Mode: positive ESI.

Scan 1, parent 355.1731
mass=81.071 h=5 ion=C6H9+
mass=83.050 h=6 ion=C5H7O+
mass=100.113 h=5
mass=101.061 h=8 ion=C5H9O2+
mass=105.071 h=22 ion=C8H9+
mass=107.086 h=6 ion=C8H11+
mass=111.045 h=6 ion=C6H7O2+
mass=115.076 h=21 ion=C6H11O2+
mass=117.055 h=8 ion=C5H9O3+
mass=121.065 h=6 ion=C8H9O+
mass=125.060 h=11 ion=C7H9O2+
mass=147.117 h=5 ion=C11H15+
mass=151.038 h=7 ion=C6H8NaO3+
mass=159.117 h=5 ion=C12H15+
mass=194.118 h=20
mass=239.053 h=31 ion=C9H12NaO6+
mass=240.056 h=11
mass=241.105 h=100 ion=C10H18NaO5+
mass=242.108 h=12
mass=245.155 h=5
mass=308.900 h=5
mass=355.173 h=49 ion=C16H28NaO7+ (precursor)
Interpretation: Ion C16H28NaO7+, likely [M+Na]+ of C16H28O7; structure open. Retention time: 8.3 min.

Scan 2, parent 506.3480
mass=76.040 h=12 ion=C2H6NO2+
mass=132.066 h=70 ion=C5H10NO3+
mass=149.133 h=11 ion=C11H17+
mass=161.133 h=13 ion=C12H17+
mass=175.148 h=13 ion=C13H19+
mass=201.164 h=11 ion=C15H21+
mass=227.143 h=20 ion=C16H19O+
mass=253.159 h=13 ion=C18H21O+
mass=317.227 h=29
mass=321.258 h=23
mass=335.237 h=100
mass=336.241 h=29
mass=339.269 h=35 ion=C24H35O+
mass=353.247 h=39
mass=410.269 h=30 ion=C26H36NO3+ (loss of C3H12O3)
mass=411.272 h=13
mass=428.279 h=21 ion=C26H38NO4+ (loss of C3H10O2)
mass=470.328 h=62 ion=C29H44NO4+ (loss of 2 H2O)
mass=471.331 h=26
mass=488.339 h=34 ion=C29H46NO5+ (loss of H2O)
mass=489.341 h=12
mass=506.348 h=69 ion=C29H48NO6+ (precursor)
Interpretation: Ion C29H48NO6+, likely [M+H]+ of C29H47NO6; structure open. Retention time: 8.3 min.

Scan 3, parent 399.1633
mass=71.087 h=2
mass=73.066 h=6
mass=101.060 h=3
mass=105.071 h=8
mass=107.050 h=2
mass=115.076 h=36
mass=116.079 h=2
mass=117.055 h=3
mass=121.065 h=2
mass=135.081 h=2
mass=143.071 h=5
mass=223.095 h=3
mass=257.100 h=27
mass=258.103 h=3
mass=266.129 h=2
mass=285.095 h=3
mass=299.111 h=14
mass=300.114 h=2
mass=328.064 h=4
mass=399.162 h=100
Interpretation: Fragments with one fitting formula: 121.065 C8H9O+, 117.055 C5H9O3+, 105.071 C8H9+, 101.060 C5H9O2+, 73.066 C4H9O+, 71.087 C5H11+. Candidate ion formulas, none certain: C17H28NaO9+, score 0.09. Retention time: 8.0 min.

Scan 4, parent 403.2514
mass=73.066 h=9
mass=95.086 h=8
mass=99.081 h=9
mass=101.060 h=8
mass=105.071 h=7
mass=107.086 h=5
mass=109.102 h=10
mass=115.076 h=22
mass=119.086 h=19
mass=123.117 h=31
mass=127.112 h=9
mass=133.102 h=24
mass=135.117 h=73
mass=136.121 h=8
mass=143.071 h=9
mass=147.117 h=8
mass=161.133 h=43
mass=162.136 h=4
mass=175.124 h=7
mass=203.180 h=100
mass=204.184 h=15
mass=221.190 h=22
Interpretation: Fragments with one fitting formula: 161.133 C12H17+, 147.117 C11H15+, 135.117 C10H15+, 133.102 C10H13+, 123.117 C9H15+, 119.086 C9H11+, 115.076 C6H11O2+, 109.102 C8H13+, 107.086 C8H11+, 105.071 C8H9+, 101.060 C5H9O2+, 99.081 C6H11O+, 95.086 C7H11+, 73.066 C4H9O+. Retention time: 8.1 min.

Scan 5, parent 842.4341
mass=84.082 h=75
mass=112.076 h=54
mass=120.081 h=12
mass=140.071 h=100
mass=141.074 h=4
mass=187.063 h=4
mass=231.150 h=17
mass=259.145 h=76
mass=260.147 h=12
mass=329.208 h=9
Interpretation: Fragments with one fitting formula: 120.081 C8H10N+, 112.076 C6H10NO+, 84.082 C5H10N+. Often a marker: 84.082 (lysine or pipecolate immonium); isomers are possible. Retention time: 8.1 min.

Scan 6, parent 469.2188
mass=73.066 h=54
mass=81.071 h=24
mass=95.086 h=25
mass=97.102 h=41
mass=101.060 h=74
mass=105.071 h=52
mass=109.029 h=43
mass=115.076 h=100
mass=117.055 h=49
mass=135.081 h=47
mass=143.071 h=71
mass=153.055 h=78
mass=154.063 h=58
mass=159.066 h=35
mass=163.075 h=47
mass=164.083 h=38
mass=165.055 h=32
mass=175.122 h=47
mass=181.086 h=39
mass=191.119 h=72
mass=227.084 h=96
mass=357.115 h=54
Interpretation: Fragments with one fitting formula: 117.055 C5H9O3+, 109.029 C6H5O2+, 105.071 C8H9+, 101.060 C5H9O2+, 97.102 C7H13+, 95.086 C7H11+, 81.071 C6H9+, 73.066 C4H9O+. Candidate ion formulas, none certain: C22H33N2O9+, score 0.13. Retention time: 8.3 min.

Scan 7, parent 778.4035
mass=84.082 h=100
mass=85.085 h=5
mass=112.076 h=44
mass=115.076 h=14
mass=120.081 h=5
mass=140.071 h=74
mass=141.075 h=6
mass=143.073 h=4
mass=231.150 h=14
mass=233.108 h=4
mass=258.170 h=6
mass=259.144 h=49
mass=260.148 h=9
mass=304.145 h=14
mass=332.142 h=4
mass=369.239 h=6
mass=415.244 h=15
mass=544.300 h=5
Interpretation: Fragments with one fitting formula: 120.081 C8H10N+, 112.076 C6H10NO+, 84.082 C5H10N+. Often a marker: 84.082 (lysine or pipecolate immonium); isomers are possible. Retention time: 8.0 min.

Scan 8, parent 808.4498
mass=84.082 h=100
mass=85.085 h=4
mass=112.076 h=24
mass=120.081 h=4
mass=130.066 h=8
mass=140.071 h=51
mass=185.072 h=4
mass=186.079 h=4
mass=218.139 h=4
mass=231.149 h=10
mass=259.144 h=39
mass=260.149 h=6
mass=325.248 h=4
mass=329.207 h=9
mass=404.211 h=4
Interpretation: Fragments with one fitting formula: 130.066 C9H8N+, 112.076 C6H10NO+, 84.082 C5H10N+. Often a marker: 84.082 (lysine or pipecolate immonium); isomers are possible. Retention time: 8.2 min.

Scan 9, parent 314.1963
mass=71.050 h=54 ion=C4H7O+
mass=71.087 h=28 ion=C5H11+
mass=73.066 h=36 ion=C4H9O+
mass=76.040 h=100 ion=C2H6NO2+
mass=81.071 h=68 ion=C6H9+
mass=95.086 h=54 ion=C7H11+
mass=101.060 h=30 ion=C5H9O2+
mass=109.029 h=27 ion=C6H5O2+
mass=111.045 h=69 ion=C6H7O2+
mass=115.039 h=29 ion=C5H7O3+
mass=115.076 h=44 ion=C6H11O2+
mass=121.102 h=29 ion=C9H13+
mass=141.091 h=26 ion=C8H13O2+
mass=143.107 h=57 ion=C8H15O2+
mass=151.149 h=29 ion=C11H19+
mass=161.133 h=92 ion=C12H17+
mass=171.065 h=31 ion=C8H11O4+
mass=179.143 h=100 ion=C12H19O+
mass=181.086 h=40 ion=C10H13O3+
mass=197.154 h=31 ion=C12H21O2+
mass=272.186 h=35 ion=C14H26NO4+ (loss of C2H2O)
mass=314.196 h=33 ion=C16H28NO5+ (precursor)
Interpretation: Best ion formula, uncertain: C16H28NO5+. Retention time: 8.2 min.

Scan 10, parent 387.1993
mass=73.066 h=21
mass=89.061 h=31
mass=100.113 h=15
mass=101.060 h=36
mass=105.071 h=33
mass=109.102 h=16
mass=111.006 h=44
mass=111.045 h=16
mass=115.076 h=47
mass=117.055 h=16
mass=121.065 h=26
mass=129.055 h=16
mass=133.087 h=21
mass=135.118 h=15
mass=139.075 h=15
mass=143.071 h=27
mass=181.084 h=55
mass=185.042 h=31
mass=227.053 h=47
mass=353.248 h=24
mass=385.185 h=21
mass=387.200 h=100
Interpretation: Fragments with one fitting formula: 135.118 C10H15+, 133.087 C6H13O3+, 121.065 C8H9O+, 117.055 C5H9O3+, 111.045 C6H7O2+, 109.102 C8H13+, 105.071 C8H9+, 101.060 C5H9O2+, 100.113 C6H14N+, 89.061 C4H9O2+, 73.066 C4H9O+. Often a marker: 133.087 (polyethylene glycol unit), 89.061 (polyethylene glycol unit); isomers are possible. Retention time: 8.4 min.

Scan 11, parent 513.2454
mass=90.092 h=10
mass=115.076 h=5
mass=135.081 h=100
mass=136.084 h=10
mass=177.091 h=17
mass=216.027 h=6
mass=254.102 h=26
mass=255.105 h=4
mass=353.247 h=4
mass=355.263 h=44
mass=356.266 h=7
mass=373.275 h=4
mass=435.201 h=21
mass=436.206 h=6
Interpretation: Neutral losses: C6H6 to 435.201. Fragments with one fitting formula: 90.092 C4H12NO+. Candidate ion formulas, none certain: C25H41N2O5S2+, score 0.11. Retention time: 8.3 min.

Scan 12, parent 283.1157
mass=55.055 h=7 ion=C4H7+
mass=57.035 h=14 ion=C3H5O+
mass=69.071 h=6 ion=C5H9+
mass=71.087 h=7 ion=C5H11+
mass=73.066 h=18 ion=C4H9O+
mass=83.050 h=11 ion=C5H7O+
mass=85.029 h=14 ion=C4H5O2+
mass=95.086 h=7 ion=C7H11+
mass=97.102 h=6 ion=C7H13+
mass=101.061 h=14 ion=C5H9O2+
mass=105.071 h=99 ion=C8H9+
mass=107.050 h=8 ion=C7H7O+
mass=111.045 h=9 ion=C6H7O2+
mass=115.076 h=22 ion=C6H11O2+
mass=117.055 h=39 ion=C5H9O3+
mass=121.065 h=14 ion=C8H9O+
mass=135.081 h=42 ion=C9H11O+
mass=145.050 h=100 ion=C6H9O4+
mass=183.063 h=11 ion=C7H12NaO4+
mass=211.097 h=9 ion=C11H15O4+ (loss of CH5NaO2)
mass=226.123 h=13
mass=283.116 h=90 ion=C12H20NaO6+ (precursor)
Interpretation: Best ion formula, uncertain: C12H20NaO6+. This ion alone may not settle the call. Retention time: 8.0 min.

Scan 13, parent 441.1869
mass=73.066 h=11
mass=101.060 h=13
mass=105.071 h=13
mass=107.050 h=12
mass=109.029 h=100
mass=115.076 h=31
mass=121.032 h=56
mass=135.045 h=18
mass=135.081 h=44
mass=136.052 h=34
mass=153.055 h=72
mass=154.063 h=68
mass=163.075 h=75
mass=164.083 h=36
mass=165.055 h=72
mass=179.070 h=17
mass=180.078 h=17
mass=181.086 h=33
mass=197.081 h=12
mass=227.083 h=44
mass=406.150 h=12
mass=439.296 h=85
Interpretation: Fragments with one fitting formula: 109.029 C6H5O2+, 107.050 C7H7O+, 105.071 C8H9+, 101.060 C5H9O2+, 73.066 C4H9O+. Retention time: 8.4 min.

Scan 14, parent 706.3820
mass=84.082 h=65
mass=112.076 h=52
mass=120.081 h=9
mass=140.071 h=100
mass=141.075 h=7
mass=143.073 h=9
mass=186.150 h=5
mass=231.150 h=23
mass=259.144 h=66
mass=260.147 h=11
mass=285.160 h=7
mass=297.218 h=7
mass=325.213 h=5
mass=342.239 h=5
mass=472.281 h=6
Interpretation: Fragments with one fitting formula: 120.081 C8H10N+, 112.076 C6H10NO+, 84.082 C5H10N+. Often a marker: 84.082 (lysine or pipecolate immonium); isomers are possible. Retention time: 8.2 min.

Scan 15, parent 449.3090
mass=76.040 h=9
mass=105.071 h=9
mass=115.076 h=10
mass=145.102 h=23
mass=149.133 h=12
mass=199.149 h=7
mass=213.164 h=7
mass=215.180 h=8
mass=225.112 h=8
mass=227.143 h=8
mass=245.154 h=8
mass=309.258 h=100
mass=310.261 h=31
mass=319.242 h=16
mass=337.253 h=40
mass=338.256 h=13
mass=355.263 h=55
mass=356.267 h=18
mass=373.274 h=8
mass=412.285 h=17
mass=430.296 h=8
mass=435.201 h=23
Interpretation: The ion is C26H42NO5+. The selected precursor is its M+1 isotope peak. Retention time: 8.4 min.

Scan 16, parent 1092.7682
mass=130.087 h=4 ion=C6H12NO2+
mass=319.242 h=5 ion=C24H31+
mass=337.253 h=19 ion=C24H33O+
mass=338.256 h=5
mass=412.285 h=10 ion=C26H38NO3+
mass=466.332 h=53
mass=467.335 h=16
mass=484.342 h=100
mass=485.346 h=32
mass=502.353 h=43
mass=503.356 h=13
mass=520.364 h=68
mass=521.367 h=24
mass=560.357 h=6
Interpretation: Ion C60H106N3O14+, likely [2M+NH4]+ of C30H51NO7; structure open. This ion alone may not settle the call. Retention time: 8.1 min.

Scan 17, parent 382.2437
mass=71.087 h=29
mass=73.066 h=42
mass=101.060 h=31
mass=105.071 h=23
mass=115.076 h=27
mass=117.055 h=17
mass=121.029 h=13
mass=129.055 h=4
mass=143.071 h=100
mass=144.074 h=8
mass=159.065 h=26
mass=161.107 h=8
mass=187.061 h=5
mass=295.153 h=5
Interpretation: Candidate ion formulas, none certain: C17H36NO8+, score 0.60. If right, neutral C17H32O8, [M+NH4]+. If C17H36NO8+: main product ions: 187.061 C8H11O5+, 159.065 C7H11O4+, 129.055 C6H9O3+, 121.029 C7H5O2+, 117.055 C5H9O3+, 115.076 C6H11O2+, 105.071 C8H9+, 101.060 C5H9O2+, 73.066 C4H9O+, 71.087 C5H11+. Retention time: 8.1 min.

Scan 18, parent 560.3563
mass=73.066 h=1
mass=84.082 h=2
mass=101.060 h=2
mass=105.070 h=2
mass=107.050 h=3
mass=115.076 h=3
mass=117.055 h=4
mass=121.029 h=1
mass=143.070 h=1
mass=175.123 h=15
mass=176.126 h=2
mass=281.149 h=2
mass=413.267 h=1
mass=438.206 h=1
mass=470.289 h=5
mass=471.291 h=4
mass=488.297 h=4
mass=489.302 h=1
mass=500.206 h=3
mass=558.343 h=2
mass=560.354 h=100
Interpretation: Fragments with one fitting formula: 117.055 C5H9O3+, 115.076 C6H11O2+, 107.050 C7H7O+, 105.070 C8H9+, 101.060 C5H9O2+, 84.082 C5H10N+, 73.066 C4H9O+. Retention time: 8.2 min.

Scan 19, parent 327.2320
mass=71.087 h=5 ion=C5H11+
mass=73.066 h=13 ion=C4H9O+
mass=95.086 h=7 ion=C7H11+
mass=101.061 h=11 ion=C5H9O2+
mass=105.071 h=12 ion=C8H9+
mass=107.050 h=100 ion=C7H7O+
mass=108.053 h=7
mass=109.102 h=9 ion=C8H13+
mass=111.045 h=5 ion=C6H7O2+
mass=115.076 h=15 ion=C6H11O2+
mass=121.029 h=12 ion=C7H5O2+
mass=121.065 h=5 ion=C8H9O+
mass=129.055 h=7
mass=135.081 h=7 ion=C9H11O+
mass=139.076 h=8 ion=C8H11O2+
mass=143.071 h=14
mass=147.117 h=5 ion=C11H15+
mass=163.076 h=32 ion=C10H11O2+
mass=173.096 h=8 ion=C12H13O+
mass=181.086 h=19
mass=213.074 h=6
mass=249.112 h=14
Interpretation: Best ion formula, uncertain: C22H31O2+. Retention time: 8.2 min.

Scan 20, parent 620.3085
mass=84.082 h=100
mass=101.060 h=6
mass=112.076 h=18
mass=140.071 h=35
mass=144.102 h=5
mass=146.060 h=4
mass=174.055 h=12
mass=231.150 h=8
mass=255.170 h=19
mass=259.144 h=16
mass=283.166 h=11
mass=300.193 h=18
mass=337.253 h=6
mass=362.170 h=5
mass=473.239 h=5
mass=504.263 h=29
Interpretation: Fragments with one fitting formula: 112.076 C6H10NO+, 101.060 C5H9O2+, 84.082 C5H10N+. Often a marker: 84.082 (lysine or pipecolate immonium); isomers are possible. Retention time: 8.1 min.

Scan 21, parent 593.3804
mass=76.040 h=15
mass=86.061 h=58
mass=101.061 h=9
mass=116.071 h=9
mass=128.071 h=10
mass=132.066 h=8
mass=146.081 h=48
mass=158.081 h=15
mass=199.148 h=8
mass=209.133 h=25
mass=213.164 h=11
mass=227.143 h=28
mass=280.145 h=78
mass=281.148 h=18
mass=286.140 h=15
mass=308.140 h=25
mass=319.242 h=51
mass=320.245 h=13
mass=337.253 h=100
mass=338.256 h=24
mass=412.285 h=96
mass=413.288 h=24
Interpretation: Fragments with one fitting formula: 146.081 C6H12NO3+, 132.066 C5H10NO3+, 128.071 C6H10NO2+, 116.071 C5H10NO2+, 101.061 C5H9O2+, 86.061 C4H8NO+, 76.040 C2H6NO2+. Retention time: 8.0 min.

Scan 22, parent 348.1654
mass=73.066 h=10 ion=C4H9O+
mass=97.102 h=5 ion=C7H13+
mass=101.060 h=11 ion=C5H9O2+
mass=105.071 h=11 ion=C8H9+
mass=111.045 h=9 ion=C6H7O2+
mass=115.076 h=100 ion=C6H11O2+
mass=116.079 h=6
mass=117.055 h=6 ion=C5H9O3+
mass=129.055 h=16 ion=C6H9O3+
mass=143.071 h=34
mass=171.065 h=9 ion=C8H11O4+
mass=185.118 h=11 ion=C10H17O3+
Interpretation: Best ion formula, uncertain: C15H26NO8+. Retention time: 8.4 min.

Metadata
Sample origin: Fusarium fujikuroi
Mass spectrometer: Q Exactive
Study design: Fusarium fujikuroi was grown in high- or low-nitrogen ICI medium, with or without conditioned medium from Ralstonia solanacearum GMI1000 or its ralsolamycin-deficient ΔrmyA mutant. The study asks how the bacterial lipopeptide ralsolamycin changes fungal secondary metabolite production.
Material: culture extract
Medium: high-nitrogen ICI medium (60 mM NH4NO3)
Treatment: unconditioned medium control
Title: Fusarium
